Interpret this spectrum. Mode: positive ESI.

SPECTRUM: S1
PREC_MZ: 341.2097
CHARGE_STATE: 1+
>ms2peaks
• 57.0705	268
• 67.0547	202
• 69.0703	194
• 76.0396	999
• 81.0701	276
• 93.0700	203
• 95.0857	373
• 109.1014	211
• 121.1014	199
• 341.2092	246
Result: By mass alone: 121.1014 C9H13+, 109.1014 C8H13+, 95.0857 C7H11+, 93.0700 C7H9+, 81.0701 C6H9+, 76.0396 C2H6NO2+, 69.0703 C5H9+, 67.0547 C5H7+, 57.0705 C4H9+. Formula: undetermined. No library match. Eluted at 4.1 min.

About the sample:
Sample origin: Homo sapiens
Acquired on: Q Exactive
Run details: method: C18 reverse phase, positive ESI, Q Exactive; time: day 14; extract: ethanol-water (9:1); material: feces
